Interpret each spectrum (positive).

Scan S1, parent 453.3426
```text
196.0190 12
199.0965 10 <C10H15O4+>
202.0699 3
209.0598 6 <C14H9O2+>
209.1684 25
210.1714 6
219.9934 4
224.0411 12
227.1302 8
227.1754 100 <C12H23N2O2+>
228.0534 5
228.1827 28
238.0630 8
245.0367 7
249.1633 30 <C19H21+>
250.1661 9
251.1202 8
255.0212 7
256.0268 8
272.0704 8
272.1185 11
274.0600 11
275.0703 14
276.9521 6
286.0691 4
292.1198 7
297.0432 6
327.9960 10
335.0221 11
346.0598 6
364.9893 10
387.9948 5
```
Best ion formula, uncertain: C24H45N4O4+. A better scan would help confirm this. tR 67 s.

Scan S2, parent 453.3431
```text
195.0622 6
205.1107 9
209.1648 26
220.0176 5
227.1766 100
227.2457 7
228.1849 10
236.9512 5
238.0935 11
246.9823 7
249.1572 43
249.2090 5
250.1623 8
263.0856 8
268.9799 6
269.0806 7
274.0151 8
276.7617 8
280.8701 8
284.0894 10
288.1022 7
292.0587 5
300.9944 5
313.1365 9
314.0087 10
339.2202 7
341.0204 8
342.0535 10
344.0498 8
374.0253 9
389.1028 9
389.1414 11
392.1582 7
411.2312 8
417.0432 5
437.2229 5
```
Best ion formula, uncertain: C24H45N4O4+. A better scan would help confirm this. tR 67 s.

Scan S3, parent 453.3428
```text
185.0861 2
191.0672 3
209.0636 2
209.1683 42
210.1757 4
219.0414 2
227.0592 2
227.0889 4
227.1750 100 <C12H23N2O2+>
228.1805 14
228.7780 1
229.1798 5
238.1075 2
239.0657 2
245.0607 3
248.0345 2
249.0041 2
249.1606 13 <C14H21N2O2+>
250.1678 4
258.1484 4
265.1017 3
279.0521 5
291.0967 2
292.9963 4
316.0339 2
317.0936 2
321.1554 1
341.2259 3
359.0323 2
363.0834 1
407.1292 1
```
Best ion formula, uncertain: C24H45N4O4+. A better scan would help confirm this. tR 82 s.

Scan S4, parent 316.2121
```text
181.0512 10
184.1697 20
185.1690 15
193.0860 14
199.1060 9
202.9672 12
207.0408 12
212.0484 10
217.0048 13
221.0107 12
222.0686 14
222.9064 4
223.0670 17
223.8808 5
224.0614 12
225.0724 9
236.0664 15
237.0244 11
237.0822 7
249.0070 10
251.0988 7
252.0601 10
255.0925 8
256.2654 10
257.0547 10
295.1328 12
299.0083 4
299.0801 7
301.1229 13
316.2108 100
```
Best ion formula, uncertain: C16H30NO5+. Much of the strong signal is not assigned to this ion. tR 143 s.

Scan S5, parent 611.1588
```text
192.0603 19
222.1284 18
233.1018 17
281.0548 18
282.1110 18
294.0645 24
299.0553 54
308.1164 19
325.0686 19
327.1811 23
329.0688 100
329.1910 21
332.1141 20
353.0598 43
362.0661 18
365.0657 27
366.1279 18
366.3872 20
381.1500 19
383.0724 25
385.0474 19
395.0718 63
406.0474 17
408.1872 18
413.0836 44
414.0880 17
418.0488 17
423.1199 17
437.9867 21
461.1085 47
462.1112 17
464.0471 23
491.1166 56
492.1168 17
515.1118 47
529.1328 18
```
The ion is C27H31O16+. tR 170 s.

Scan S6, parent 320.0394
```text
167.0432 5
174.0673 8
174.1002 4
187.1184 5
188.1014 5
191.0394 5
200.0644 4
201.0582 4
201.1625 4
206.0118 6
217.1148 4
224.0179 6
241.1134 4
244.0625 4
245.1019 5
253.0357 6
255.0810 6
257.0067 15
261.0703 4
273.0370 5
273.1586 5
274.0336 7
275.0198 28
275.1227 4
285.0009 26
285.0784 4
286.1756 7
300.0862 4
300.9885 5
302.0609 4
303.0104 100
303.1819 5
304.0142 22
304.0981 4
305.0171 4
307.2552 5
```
Best ion formula, uncertain: C14H10NO8+. tR 191 s.

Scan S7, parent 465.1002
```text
190.0887 1
192.1015 5
193.0450 1
205.1208 2
208.0543 2
215.0331 2
215.1354 2
220.0794 2
226.0744 2
230.0411 2
233.0523 2
238.1038 2
249.0802 2
257.0432 3
261.0823 3
265.0778 2
266.0581 1
275.0737 1
289.0913 2
290.1489 2
303.0484 100 <C15H11O7+>
303.1306 3
304.0491 16
305.0615 3
319.0420 16
320.0446 3
327.2282 2
331.0363 2
331.0890 2
332.1899 1
349.1976 2
378.2441 1
385.2007 2
386.1063 2
417.1134 1
440.1039 2
```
The ion is C21H21O12+. A better scan would help confirm this. tR 194 s.

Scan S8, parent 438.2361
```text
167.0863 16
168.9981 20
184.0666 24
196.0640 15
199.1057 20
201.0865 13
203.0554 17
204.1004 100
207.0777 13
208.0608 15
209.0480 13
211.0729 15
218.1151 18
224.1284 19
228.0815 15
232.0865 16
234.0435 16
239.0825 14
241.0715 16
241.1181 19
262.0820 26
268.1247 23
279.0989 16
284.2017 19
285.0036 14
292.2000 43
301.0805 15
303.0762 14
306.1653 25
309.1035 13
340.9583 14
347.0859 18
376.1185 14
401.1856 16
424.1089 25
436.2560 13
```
Best ion formula, uncertain: C25H32N3O4+. A better scan would help confirm this. tR 195 s.

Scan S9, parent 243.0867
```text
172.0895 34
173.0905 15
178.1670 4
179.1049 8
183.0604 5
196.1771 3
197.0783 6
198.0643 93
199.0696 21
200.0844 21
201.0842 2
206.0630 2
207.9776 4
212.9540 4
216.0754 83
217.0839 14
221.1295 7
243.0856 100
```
Losses from the precursor: HCN to 216.0754, CH3NO to 198.0643. tR 210 s.

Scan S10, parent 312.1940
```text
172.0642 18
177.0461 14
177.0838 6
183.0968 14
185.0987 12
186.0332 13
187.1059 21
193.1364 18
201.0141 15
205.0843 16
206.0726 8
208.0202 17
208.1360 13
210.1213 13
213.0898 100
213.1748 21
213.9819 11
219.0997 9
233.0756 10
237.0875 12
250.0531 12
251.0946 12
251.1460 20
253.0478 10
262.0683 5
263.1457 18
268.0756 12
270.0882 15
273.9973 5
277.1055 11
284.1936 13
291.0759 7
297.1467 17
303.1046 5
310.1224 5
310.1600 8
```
Best ion formula, uncertain: C20H26NO2+. A better scan would help confirm this. Much of the strong signal is not assigned to this ion. tR 224 s.

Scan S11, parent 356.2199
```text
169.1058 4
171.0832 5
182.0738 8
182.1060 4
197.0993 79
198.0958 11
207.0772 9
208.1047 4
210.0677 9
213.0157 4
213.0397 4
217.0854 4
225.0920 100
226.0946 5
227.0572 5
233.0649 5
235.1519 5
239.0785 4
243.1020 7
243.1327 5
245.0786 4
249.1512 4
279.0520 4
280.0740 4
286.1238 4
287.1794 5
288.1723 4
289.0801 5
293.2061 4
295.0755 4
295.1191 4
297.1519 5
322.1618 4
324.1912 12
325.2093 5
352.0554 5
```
Best ion formula, uncertain: C22H30NO3+. A better scan would help confirm this. Much of the strong signal is not assigned to this ion. tR 252 s.

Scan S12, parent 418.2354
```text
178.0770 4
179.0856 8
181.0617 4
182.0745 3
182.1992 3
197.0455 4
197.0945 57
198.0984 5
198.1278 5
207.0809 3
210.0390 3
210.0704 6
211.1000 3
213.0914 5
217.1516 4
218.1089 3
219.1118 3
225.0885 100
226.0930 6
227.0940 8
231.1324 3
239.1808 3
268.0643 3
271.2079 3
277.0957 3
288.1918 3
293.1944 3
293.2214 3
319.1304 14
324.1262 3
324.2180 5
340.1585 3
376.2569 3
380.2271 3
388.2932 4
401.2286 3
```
Best ion formula, uncertain: C27H32NO3+. A better scan would help confirm this. Much of the strong signal is not assigned to this ion. tR 264 s.

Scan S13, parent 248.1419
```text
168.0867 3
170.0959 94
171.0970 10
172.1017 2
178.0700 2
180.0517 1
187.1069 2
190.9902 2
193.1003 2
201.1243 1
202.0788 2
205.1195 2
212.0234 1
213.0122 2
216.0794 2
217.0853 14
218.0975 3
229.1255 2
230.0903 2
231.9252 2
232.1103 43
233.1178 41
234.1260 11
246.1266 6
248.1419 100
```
Best ion formula, uncertain: C18H18N+. A better scan would help confirm this. tR 285 s.

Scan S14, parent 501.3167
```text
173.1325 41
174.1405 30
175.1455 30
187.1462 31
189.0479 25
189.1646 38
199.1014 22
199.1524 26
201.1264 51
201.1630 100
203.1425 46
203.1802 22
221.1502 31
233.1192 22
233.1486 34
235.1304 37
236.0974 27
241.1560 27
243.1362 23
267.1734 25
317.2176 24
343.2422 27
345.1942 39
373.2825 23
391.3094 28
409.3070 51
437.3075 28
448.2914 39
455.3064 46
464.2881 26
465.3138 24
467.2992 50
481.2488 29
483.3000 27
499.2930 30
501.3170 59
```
Unassigned. tR 288 s.

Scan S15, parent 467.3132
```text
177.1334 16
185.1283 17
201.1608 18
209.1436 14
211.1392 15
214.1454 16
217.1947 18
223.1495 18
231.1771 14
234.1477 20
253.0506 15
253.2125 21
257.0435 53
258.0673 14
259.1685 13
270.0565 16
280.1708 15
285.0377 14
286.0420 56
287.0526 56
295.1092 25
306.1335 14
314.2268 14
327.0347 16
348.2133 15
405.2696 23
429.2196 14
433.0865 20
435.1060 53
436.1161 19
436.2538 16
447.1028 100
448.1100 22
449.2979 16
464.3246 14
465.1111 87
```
Best ion formula, uncertain: C30H43O4+. A better scan would help confirm this. Much of the strong signal is not assigned to this ion. tR 302 s.

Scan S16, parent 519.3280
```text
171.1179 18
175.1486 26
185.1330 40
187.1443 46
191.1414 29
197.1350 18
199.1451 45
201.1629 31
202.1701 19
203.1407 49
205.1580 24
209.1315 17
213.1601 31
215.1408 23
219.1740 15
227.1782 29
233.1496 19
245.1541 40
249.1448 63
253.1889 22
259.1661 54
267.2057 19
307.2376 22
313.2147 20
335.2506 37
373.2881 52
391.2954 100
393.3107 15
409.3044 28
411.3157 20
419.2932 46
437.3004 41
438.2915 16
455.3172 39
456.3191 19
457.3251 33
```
The ion is C30H47O7+. A better scan would help confirm this. Much of the strong signal is not assigned to this ion. tR 310 s.

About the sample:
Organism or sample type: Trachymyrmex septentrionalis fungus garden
Mass spectrometer: maXis
Method: C18 reversed phase, ESI, maXis Q-TOF
Extract: dichloromethane/methanol
Material: fungus garden
Project: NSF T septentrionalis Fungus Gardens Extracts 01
